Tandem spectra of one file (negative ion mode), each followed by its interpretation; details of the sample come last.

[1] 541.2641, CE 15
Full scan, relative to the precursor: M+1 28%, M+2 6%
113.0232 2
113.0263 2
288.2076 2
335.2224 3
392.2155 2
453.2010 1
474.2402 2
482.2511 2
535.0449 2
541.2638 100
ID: Tentative composition C27H41O11-. Another ion of the same compound would help confirm this. RT = 376 s

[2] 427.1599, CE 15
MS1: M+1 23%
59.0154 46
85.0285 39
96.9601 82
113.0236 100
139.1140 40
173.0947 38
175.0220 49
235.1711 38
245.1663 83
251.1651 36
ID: Tentative composition C20H27O10-. RT = 365 s

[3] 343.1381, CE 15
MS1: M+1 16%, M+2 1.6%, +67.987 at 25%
71.0130 7 C3H3O2-
85.0294 8 C4H5O2-
95.0142 3
99.0092 6 C4H3O3-
113.0243 17 C5H5O3-
167.1073 100 C10H15O2-
168.1104 12
169.1244 9 C10H17O2-
253.1246 3
297.1128 11
ID: C16H23O8-; most likely C16H24O8 as [M-H]-. No structure assigned. A better scan would help confirm this. (p = 0.73). RT = 406 s

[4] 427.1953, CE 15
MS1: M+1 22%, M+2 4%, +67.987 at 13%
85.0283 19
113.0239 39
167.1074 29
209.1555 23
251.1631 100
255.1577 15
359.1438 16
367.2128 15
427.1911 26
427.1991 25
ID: Tentative composition C21H31O9-. A better scan would help confirm this. RT = 405 s

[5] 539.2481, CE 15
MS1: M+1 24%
85.0287 1 C4H5O2-
101.0229 2
113.0235 2 C5H5O3-
247.1673 3
287.0365 1
303.1931 1
305.2093 1
333.2053 6 C20H29O4-
481.2409 3 C25H37O9- loss of C2H2O2
539.2468 100 precursor
ID: Tentative composition C27H39O11-. Another ion of the same compound would help confirm this. (p = 0.69). RT = 384 s

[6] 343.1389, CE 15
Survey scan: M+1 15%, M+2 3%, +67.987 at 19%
57.0715 3
85.0295 6 C4H5O2-
95.0133 6 C5H3O2-
99.0094 5 C4H3O3-
113.0264 8
167.1080 100 C10H15O2-
168.1116 11
172.1017 4
175.0105 4
175.0276 3
ID: C16H23O8-; most likely C16H24O8 as [M-H]-. No structure assigned. A better scan would help confirm this. (p = 0.93). RT = 397 s

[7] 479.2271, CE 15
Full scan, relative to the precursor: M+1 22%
85.0293 2 C4H5O2-
113.0240 4 C5H5O3-
145.0303 3 C9H5O2-
163.0401 1 C9H7O3-
303.1952 5 C19H27O3-
304.1994 2
361.1987 1
411.2006 3 C21H31O8- loss of C4H4O
461.2186 1 C25H33O8- loss of H2O
479.2271 100 precursor
ID: Tentative composition C25H35O9-. (p = 0.68). RT = 396 s.
Possible structures for C25H36O9 [M-H]- (probability): 11-Oxo-androsterone glucuronide, CC12CC(=O)C3C(CCC4CC(OC5OC(C(=O)O)C(O)C(O)C5O)CCC43C)C1CCC2=O (0.19); CC12CCC(=O)C=C1CCC1C2C(OC2OC(C(=O)O)C(O)C(O)C2O)CC2(C)C(O)CCC12 (0.05); CC12C=CC(=O)CC1CCC1(O)C2CCC2(C)C(OC3OC(C(=O)O)C(O)C(O)C3O)CCC21 (0.04); none of these (0.72)

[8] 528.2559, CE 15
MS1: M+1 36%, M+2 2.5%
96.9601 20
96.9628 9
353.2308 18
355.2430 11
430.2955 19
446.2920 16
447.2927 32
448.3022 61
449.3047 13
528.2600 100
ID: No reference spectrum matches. No formula scored well. Losses from the precursor: SO3 to 448.3022. RT = 406 s

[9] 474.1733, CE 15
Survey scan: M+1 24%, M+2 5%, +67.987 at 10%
85.0287 4 C4H5O2-
159.0290 7
275.1526 10
276.1596 33
277.1627 13
298.1447 4
299.1455 5 C13H24NaO6-
301.2026 8
370.1674 4 C21H24NO5-
474.1729 100 precursor
ID: C22H29NNaO9-; most likely C22H31NO9 as [M+Na-2H]-. No structure assigned. Another ion of the same compound would help confirm this. (p = 0.80). RT = 357 s

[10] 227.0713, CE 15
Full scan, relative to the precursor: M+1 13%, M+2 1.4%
99.0814 13
122.0413 8
147.0819 7
151.0771 22
183.0508 10
199.0393 7 C12H7O3- loss of C2H4
209.1511 9
211.0410 100 C13H7O3- loss of CH4
212.0431 19
227.0748 8
ID: C14H11O3-; most likely C14H12O3 as [M-H]-. No structure assigned. (p = 0.90). RT = 382 s

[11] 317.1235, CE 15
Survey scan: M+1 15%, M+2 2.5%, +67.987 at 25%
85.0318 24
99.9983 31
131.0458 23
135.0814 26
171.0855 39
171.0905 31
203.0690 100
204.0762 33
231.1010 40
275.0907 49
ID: Tentative composition C14H21O8-. A better scan would help confirm this. Much of the strong signal is not assigned to this ion. RT = 354 s

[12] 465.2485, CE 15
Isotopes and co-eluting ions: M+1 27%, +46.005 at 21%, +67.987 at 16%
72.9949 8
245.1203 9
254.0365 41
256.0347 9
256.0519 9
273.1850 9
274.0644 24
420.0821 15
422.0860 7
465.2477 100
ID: Tentative composition C25H37O8-. A better scan would help confirm this. RT = 442 s

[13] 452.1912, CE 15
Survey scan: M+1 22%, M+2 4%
85.0294 3
113.0247 6 C5H5O3-
122.0369 2
135.0449 9 C8H7O2-
175.0259 2
191.0718 3
276.1598 100 C16H22NO3-
277.1634 17
452.1904 20 precursor
ID: C22H30NO9-; most likely C22H31NO9 as [M-H]-. No structure assigned. (p = 0.88). RT = 367 s.
Possible structures for C22H31NO9 [M-H]- (probability): O=C(O)C1OC(Oc2cc(CCCCC(=O)N3CCCCC3)ccc2O)C(O)C(O)C1O (in silico) (0.07); O=C(O)C1OC(Oc2ccc(CCCCC(=O)N3CCCCC3)cc2O)C(O)C(O)C1O (in silico) (0.07); none of these (0.86)

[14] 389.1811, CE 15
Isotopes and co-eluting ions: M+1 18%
71.0151 13 C3H3O2-
113.0243 36 C5H5O3-
151.1108 24
153.1267 16
184.0756 15
213.0569 25 C13H9O3-
213.1493 100 C12H21O3-
215.1641 18 C12H23O3-
215.1691 18
389.1831 19 precursor
ID: Tentative composition C18H29O9-. (p = 0.57). RT = 377 s

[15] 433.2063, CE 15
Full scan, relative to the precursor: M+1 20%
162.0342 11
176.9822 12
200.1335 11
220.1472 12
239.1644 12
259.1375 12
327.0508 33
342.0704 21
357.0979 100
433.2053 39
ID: The ion is C20H33O10-. A better scan would help confirm this. Much of the strong signal is not assigned to this ion. RT = 390 s

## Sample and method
Instrument: Waters SYNAPT G2-S
